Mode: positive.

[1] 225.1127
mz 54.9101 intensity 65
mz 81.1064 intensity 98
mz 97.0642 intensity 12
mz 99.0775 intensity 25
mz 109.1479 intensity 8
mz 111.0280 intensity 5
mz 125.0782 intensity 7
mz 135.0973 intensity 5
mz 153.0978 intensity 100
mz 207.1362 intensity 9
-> Tentative composition C12H17O4+. A better scan would help confirm this. Some main peaks are unassigned, so the spectrum may be mixed. Elutes at 3.7 min.

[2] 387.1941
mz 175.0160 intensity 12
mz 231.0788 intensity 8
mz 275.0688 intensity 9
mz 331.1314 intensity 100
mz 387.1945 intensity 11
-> Neutral losses: C4H8 to 331.1314. Tentative formulas, best first: C19H32O6P+ (100% of fragment height). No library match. Elutes at 4.0 min.

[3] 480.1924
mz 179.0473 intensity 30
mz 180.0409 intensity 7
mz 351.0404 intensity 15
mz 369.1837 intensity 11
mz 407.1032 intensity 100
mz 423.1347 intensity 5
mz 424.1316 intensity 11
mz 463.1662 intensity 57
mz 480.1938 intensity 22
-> Neutral losses: NH3 to 463.1662, C4H8 to 424.1316. Formula: undetermined. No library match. Elutes at 4.3 min.

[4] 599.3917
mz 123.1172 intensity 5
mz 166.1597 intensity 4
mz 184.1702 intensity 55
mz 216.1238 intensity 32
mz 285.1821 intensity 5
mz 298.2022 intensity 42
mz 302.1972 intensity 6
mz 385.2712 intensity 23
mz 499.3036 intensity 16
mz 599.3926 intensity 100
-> Tentative formulas, best first: C31H55N2O9+ (100% of fragment height). If C31H55N2O9+: main product ions: 499.3036 C25H43N2O8+, 385.2712 C20H37N2O5+, 302.1972 C15H28NO5+, 298.2022 C16H28NO4+, 285.1821 C14H25N2O4+, 216.1238 C10H18NO4+, 184.1702 C11H22NO+, 166.1597 C11H20N+, 123.1172 C9H15+. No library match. Elutes at 4.5 min.

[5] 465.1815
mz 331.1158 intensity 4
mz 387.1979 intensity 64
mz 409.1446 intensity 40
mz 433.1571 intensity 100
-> Neutral losses: CH4O to 433.1571. Tentative formulas, best first: C29H25N2O4+ (80% of fragment height). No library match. Elutes at 3.8 min.

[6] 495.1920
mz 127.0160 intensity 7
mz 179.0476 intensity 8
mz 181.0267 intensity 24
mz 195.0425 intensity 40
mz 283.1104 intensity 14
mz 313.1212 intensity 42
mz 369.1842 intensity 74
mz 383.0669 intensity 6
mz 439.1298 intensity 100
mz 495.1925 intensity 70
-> Neutral losses: C4H8 to 439.1298. Tentative formulas, best first: C21H37O9P2+ (100% of fragment height). The first would be C21H36O9P2 as [M+H]+. If C21H37O9P2+: main product ions: 439.1298 C17H29O9P2+, 383.0669 C13H21O9P2+, 369.1842 C19H30O5P+, 313.1212 C15H22O5P+, 283.1104 C14H20O4P+, 195.0425 C6H12O5P+, 181.0267 C5H10O5P+, 179.0476 C6H12O4P+, 127.0160 C2H8O4P+. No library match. Elutes at 4.5 min.

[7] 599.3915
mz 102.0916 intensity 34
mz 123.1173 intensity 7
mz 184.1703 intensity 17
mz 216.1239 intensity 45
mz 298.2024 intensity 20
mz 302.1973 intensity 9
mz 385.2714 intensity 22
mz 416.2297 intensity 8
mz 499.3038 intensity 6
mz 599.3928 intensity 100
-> Tentative formulas, best first: C31H55N2O9+ (100% of fragment height). If C31H55N2O9+: fragments: 499.3038 C25H43N2O8+, 416.2297 C20H34NO8+, 385.2714 C20H37N2O5+, 302.1973 C15H28NO5+, 298.2024 C16H28NO4+, 216.1239 C10H18NO4+, 184.1703 C11H22NO+, 123.1173 C9H15+, 102.0916 C5H12NO+. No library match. Elutes at 4.4 min.

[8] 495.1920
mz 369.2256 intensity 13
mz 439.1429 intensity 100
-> Tentative formulas, best first: C22H31N4O7S+ (90% of fragment height). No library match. Elutes at 4.1 min.

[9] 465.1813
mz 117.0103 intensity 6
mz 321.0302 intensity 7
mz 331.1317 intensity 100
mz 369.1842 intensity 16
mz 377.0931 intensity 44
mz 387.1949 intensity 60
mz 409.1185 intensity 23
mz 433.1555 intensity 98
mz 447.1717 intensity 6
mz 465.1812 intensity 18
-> Neutral losses: CH4O to 433.1555, C4H8 to 409.1185. Tentative formulas, best first: C20H35O8P2+ (100% of fragment height). The first would be C20H34O8P2 as [M+H]+. If C20H35O8P2+: fragments: 447.1717 C20H33O7P2+, 433.1555 C19H31O7P2+, 409.1185 C16H27O8P2+, 377.0931 C15H23O7P2+, 369.1842 C19H30O5P+, 321.0302 C11H15O7P2+. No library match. Elutes at 4.1 min.

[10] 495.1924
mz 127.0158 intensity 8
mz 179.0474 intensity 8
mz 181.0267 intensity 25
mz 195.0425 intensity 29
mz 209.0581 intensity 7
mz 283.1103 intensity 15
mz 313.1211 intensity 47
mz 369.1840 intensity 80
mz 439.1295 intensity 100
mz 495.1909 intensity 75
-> Neutral losses: C4H8 to 439.1295. Tentative formulas, best first: C21H37O9P2+ (100% of fragment height). The first would be C21H36O9P2 as [M+H]+. If C21H37O9P2+: main product ions: 439.1295 C17H29O9P2+, 369.1840 C19H30O5P+, 313.1211 C15H22O5P+, 283.1103 C14H20O4P+, 209.0581 C7H14O5P+, 195.0425 C6H12O5P+, 181.0267 C5H10O5P+, 179.0474 C6H12O4P+, 127.0158 C2H8O4P+. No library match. Elutes at 3.8 min.

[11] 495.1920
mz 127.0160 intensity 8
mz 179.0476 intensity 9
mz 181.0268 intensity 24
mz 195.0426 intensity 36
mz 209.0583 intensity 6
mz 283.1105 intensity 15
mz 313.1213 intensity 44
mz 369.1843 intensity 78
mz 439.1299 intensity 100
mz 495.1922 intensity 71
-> Neutral losses: C4H8 to 439.1299. Tentative formulas, best first: C21H37O9P2+ (100% of fragment height). The first would be C21H36O9P2 as [M+H]+. If C21H37O9P2+: fragment formulas: 439.1299 C17H29O9P2+, 369.1843 C19H30O5P+, 313.1213 C15H22O5P+, 283.1105 C14H20O4P+, 209.0583 C7H14O5P+, 195.0426 C6H12O5P+, 181.0268 C5H10O5P+, 179.0476 C6H12O4P+, 127.0160 C2H8O4P+. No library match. Elutes at 4.1 min.

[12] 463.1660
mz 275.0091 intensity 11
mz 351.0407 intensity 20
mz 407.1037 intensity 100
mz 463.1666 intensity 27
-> Neutral losses: C4H8 to 407.1037. Tentative formulas, best first: C29H23N2O4+ (95% of fragment height). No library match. Elutes at 4.2 min.

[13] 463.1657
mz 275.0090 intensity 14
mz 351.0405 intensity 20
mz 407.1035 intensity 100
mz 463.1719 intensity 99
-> Neutral losses: C4H8 to 407.1035. Tentative formulas, best first: C29H23N2O4+ (95% of fragment height). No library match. Elutes at 3.9 min.

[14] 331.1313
mz 101.0599 intensity 6 C5H9O2+
mz 175.0161 intensity 62 C6H8O4P+ (C9H16O2 lost)
mz 227.0479 intensity 6 C10H12O4P+ (C5H12O2 lost)
mz 231.0790 intensity 20 C10H16O4P+ (C5H8O2 lost)
mz 275.0691 intensity 19 C11H16O6P+ (C4H8 lost)
mz 331.1317 intensity 100 C15H24O6P+ (precursor)
-> Tentative composition C15H24O6P+. Estimated probability 0.50. Elutes at 4.5 min.
Structure candidates for C15H23O6P [M+H]+, most likely first: CCCCOP(=O)(OCC1(CO)COC1)Oc1ccccc1 (in silico), p=15% | not listed, p=85%

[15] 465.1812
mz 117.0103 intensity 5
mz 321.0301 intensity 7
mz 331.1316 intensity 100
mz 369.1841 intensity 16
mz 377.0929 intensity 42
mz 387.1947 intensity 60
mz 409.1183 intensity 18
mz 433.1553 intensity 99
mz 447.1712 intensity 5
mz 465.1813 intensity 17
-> Neutral losses: CH4O to 433.1553, C4H8 to 409.1183. Tentative formulas, best first: C20H35O8P2+ (100% of fragment height). The first would be C20H34O8P2 as [M+H]+. If C20H35O8P2+: fragment formulas: 447.1712 C20H33O7P2+, 433.1553 C19H31O7P2+, 409.1183 C16H27O8P2+, 377.0929 C15H23O7P2+, 369.1841 C19H30O5P+, 321.0301 C11H15O7P2+. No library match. Elutes at 4.4 min.

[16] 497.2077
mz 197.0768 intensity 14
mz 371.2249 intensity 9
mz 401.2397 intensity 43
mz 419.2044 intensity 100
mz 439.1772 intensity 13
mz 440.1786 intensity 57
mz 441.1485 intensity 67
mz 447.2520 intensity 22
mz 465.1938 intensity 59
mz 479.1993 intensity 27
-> Tentative composition C25H30ClN6O3+. A better scan would help confirm this. Elutes at 4.4 min.

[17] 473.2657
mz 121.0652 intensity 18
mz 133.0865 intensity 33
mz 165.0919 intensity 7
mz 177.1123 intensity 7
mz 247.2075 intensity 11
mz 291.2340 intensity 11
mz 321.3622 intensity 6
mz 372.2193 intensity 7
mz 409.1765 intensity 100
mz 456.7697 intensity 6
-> Fragments with one fitting formula: 165.0919 C10H13O2+, 133.0865 C6H13O3+, 121.0652 C8H9O+. Often a marker: 133.0865 (polyethylene glycol unit); isomers are possible. Formula: undetermined. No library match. Elutes at 4.1 min.

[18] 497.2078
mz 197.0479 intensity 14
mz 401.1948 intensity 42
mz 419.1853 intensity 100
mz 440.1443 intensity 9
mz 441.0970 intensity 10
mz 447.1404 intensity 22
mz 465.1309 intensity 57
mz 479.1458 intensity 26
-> Tentative composition C25H30ClN6O3+. A better scan would help confirm this. Elutes at 4.2 min.

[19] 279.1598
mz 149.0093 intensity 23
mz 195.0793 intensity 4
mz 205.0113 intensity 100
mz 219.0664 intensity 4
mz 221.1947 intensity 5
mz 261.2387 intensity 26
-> Composition C16H23O4+; not identified further. A better scan would help confirm this. Some main peaks are unassigned, so the spectrum may be mixed. Elutes at 3.8 min.

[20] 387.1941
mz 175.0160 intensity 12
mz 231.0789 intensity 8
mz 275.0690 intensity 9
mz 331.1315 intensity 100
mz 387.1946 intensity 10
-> Neutral losses: C4H8 to 331.1315. Tentative formulas, best first: C19H32O6P+ (100% of fragment height). The first would be C19H31O6P as [M+H]+. If C19H32O6P+: fragment formulas: 331.1315 C15H24O6P+, 275.0690 C11H16O6P+, 231.0789 C10H16O4P+, 175.0160 C6H8O4P+. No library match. Elutes at 4.3 min.

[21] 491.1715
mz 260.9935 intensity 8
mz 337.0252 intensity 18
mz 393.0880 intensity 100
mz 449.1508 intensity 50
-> Formula: undetermined. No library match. Elutes at 4.0 min.

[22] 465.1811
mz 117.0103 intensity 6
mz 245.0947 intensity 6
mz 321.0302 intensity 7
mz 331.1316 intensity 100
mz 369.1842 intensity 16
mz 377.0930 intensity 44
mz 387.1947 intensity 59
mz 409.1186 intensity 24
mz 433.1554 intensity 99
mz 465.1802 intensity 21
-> Neutral losses: CH4O to 433.1554, C4H8 to 409.1186. Tentative formulas, best first: C20H35O8P2+ (100% of fragment height). The first would be C20H34O8P2 as [M+H]+. If C20H35O8P2+: main product ions: 433.1554 C19H31O7P2+, 409.1186 C16H27O8P2+, 377.0930 C15H23O7P2+, 369.1842 C19H30O5P+, 321.0302 C11H15O7P2+, 245.0947 C11H18O4P+. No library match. Elutes at 4.0 min.

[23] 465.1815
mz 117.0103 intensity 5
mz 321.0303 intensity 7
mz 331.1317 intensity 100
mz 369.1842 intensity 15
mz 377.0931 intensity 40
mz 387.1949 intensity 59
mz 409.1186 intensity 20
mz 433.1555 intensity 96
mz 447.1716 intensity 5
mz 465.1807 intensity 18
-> Neutral losses: CH4O to 433.1555, C4H8 to 409.1186. Tentative formulas, best first: C20H35O8P2+ (100% of fragment height). The first would be C20H34O8P2 as [M+H]+. If C20H35O8P2+: assigned ions: 447.1716 C20H33O7P2+, 433.1555 C19H31O7P2+, 409.1186 C16H27O8P2+, 377.0931 C15H23O7P2+, 369.1842 C19H30O5P+, 321.0303 C11H15O7P2+. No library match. Elutes at 3.8 min.

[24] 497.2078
mz 97.0051 intensity 17 CH6O3P+
mz 167.0476 intensity 7 C5H12O4P+
mz 189.0320 intensity 23 C7H10O4P+
mz 197.0583 intensity 45 C6H14O5P+
mz 241.0637 intensity 14 C11H14O4P+
mz 245.0949 intensity 100 C11H18O4P+
mz 301.1577 intensity 31 C15H26O4P+ (C6H13O5P lost)
mz 401.2109 intensity 47 C20H34O6P+ (CH5O3P lost)
mz 419.2211 intensity 11
mz 447.1718 intensity 10 C20H33O7P2+ (CH6O2 lost)
-> Tentative composition C21H39O9P2+. Estimated probability 0.51. Elutes at 4.2 min.

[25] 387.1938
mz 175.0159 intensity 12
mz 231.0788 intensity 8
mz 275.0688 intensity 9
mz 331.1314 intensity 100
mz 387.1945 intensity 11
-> Neutral losses: C4H8 to 331.1314. Tentative formulas, best first: C19H32O6P+ (100% of fragment height); C24H28NaO3+ (100% of fragment height). The first would be C19H31O6P as [M+H]+. If C19H32O6P+: fragment formulas: 331.1314 C15H24O6P+, 275.0688 C11H16O6P+, 231.0788 C10H16O4P+, 175.0159 C6H8O4P+. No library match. Elutes at 4.6 min.

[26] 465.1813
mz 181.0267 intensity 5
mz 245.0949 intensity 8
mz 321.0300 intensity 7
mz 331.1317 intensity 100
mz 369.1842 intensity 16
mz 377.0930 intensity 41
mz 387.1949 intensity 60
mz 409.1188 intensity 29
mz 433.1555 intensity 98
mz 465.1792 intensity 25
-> Neutral losses: CH4O to 433.1555, C4H8 to 409.1188. Tentative formulas, best first: C20H35O8P2+ (100% of fragment height). The first would be C20H34O8P2 as [M+H]+. If C20H35O8P2+: main product ions: 433.1555 C19H31O7P2+, 409.1188 C16H27O8P2+, 377.0930 C15H23O7P2+, 369.1842 C19H30O5P+, 321.0300 C11H15O7P2+, 245.0949 C11H18O4P+, 181.0267 C5H10O5P+. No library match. Elutes at 3.6 min.

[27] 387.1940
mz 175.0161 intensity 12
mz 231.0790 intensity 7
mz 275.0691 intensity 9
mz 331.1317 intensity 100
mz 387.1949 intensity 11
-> Neutral losses: C4H8 to 331.1317. Tentative formulas, best first: C19H32O6P+ (100% of fragment height). The first would be C19H31O6P as [M+H]+. If C19H32O6P+: fragment formulas: 331.1317 C15H24O6P+, 275.0691 C11H16O6P+, 231.0790 C10H16O4P+, 175.0161 C6H8O4P+. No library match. Elutes at 4.2 min.

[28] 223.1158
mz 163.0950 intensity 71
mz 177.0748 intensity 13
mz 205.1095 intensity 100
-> Composition C13H19OS+; not identified further. A better scan would help confirm this. Some main peaks are unassigned, so the spectrum may be mixed. Elutes at 3.9 min.

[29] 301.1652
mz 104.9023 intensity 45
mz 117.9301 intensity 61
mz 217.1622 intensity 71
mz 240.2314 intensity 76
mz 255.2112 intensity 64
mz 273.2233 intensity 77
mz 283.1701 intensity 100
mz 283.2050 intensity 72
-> Tentative composition C15H25O6+. This ion alone may not settle the call. Elutes at 3.7 min.

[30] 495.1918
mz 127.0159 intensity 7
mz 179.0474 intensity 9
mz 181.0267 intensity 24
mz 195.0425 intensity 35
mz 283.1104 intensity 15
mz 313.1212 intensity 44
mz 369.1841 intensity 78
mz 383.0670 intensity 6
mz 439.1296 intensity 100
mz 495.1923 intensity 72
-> Neutral losses: C4H8 to 439.1296. Tentative formulas, best first: C21H37O9P2+ (100% of fragment height). The first would be C21H36O9P2 as [M+H]+. If C21H37O9P2+: peaks explained: 439.1296 C17H29O9P2+, 383.0670 C13H21O9P2+, 369.1841 C19H30O5P+, 313.1212 C15H22O5P+, 283.1104 C14H20O4P+, 195.0425 C6H12O5P+, 181.0267 C5H10O5P+, 179.0474 C6H12O4P+, 127.0159 C2H8O4P+. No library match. Elutes at 4.3 min.

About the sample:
Organism or sample type: Homo sapiens
Mass spectrometer: LTQ Velos ETD
Material: cerebrospinal fluid
Clinical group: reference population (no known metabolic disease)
Method: lipidomics LC-MS/MS positive mode
Study: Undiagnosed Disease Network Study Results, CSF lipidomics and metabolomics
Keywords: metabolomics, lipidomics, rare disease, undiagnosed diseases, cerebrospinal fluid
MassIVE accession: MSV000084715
